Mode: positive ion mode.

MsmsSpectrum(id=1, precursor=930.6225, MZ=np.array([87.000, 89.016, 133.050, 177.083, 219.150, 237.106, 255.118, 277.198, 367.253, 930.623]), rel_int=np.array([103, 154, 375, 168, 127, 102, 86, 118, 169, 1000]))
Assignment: By mass alone: 133.050 C5H9O4+. No formula scored well. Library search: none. RT 226 s.

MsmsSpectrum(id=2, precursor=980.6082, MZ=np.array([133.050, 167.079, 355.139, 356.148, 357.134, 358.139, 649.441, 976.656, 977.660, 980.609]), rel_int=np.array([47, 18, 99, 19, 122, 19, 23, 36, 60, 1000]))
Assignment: By mass alone: 133.050 C6H5N4+. No formula scored well. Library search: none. RT 227 s.

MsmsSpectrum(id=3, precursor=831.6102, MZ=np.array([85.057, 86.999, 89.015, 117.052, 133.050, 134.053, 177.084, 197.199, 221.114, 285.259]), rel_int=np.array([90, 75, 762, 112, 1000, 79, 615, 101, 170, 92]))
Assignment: No formula scored well. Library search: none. RT 234 s.

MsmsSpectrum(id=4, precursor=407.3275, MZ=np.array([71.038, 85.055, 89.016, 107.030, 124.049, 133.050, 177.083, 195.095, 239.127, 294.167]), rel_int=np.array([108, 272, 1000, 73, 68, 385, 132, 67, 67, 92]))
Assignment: By mass alone: 133.050 C5H9O4+. No formula scored well. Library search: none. RT 287 s.

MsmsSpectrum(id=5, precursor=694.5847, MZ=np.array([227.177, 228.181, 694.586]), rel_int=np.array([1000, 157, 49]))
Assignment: Ranked ion formulas (unconfirmed): C42H77N3NaO3+ 0.10. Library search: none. RT 325 s.

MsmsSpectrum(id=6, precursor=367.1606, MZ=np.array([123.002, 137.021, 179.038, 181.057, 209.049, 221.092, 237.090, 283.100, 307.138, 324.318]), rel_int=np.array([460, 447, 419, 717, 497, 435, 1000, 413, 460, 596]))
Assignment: Losses from the precursor: C2H4O2 to 307.138. Tentative composition C15H27O10+. This spectrum alone may not be enough to confirm it. Some main peaks are unassigned, so the spectrum may be mixed. RT 508 s.

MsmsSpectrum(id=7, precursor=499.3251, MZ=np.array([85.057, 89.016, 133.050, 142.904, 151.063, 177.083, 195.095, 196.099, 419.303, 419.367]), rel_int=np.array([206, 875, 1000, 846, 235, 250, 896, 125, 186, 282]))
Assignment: Losses from the precursor: SO3 to 419.367. By mass alone: 133.050 C5H9O4+. No formula scored well. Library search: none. RT 389 s.

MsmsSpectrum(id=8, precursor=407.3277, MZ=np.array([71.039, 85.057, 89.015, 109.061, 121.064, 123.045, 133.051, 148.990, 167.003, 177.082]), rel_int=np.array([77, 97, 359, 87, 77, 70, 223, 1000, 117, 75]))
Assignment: By mass alone: 133.051 C6H5N4+. No formula scored well. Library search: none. RT 226 s.

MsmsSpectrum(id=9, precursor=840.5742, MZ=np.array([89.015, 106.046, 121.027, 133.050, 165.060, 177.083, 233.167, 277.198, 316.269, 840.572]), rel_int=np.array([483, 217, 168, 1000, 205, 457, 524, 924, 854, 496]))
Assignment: By mass alone: 133.050 C5H9O4+. No formula scored well. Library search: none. RT 208 s.

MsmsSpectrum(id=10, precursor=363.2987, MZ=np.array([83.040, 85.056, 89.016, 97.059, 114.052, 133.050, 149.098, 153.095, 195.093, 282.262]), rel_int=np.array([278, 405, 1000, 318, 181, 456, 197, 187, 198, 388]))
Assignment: No formula scored well. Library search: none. RT 266 s.

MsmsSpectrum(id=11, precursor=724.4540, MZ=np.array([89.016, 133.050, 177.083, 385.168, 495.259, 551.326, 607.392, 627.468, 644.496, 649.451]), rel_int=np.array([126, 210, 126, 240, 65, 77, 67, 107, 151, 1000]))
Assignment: Losses from the precursor: SO3 to 644.496. By mass alone: 133.050 C5H9O4+. No formula scored well. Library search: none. RT 306 s.

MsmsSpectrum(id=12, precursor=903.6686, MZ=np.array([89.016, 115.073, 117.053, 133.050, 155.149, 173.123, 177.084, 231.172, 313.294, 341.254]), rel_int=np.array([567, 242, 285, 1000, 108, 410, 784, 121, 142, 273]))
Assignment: By mass alone: 133.050 C6H5N4+. No formula scored well. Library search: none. RT 250 s.

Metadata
Sample origin: Pseudo-nitzschia multistriata
Mass spectrometer: impact HD
Study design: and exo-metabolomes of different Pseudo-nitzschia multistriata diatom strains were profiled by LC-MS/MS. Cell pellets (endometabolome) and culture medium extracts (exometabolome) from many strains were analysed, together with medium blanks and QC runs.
Extract: methanol; C18 solid phase extraction
Material: culture supernatant (exometabolome)
Project: Pseudo-nitzschia multistriata
Keywords: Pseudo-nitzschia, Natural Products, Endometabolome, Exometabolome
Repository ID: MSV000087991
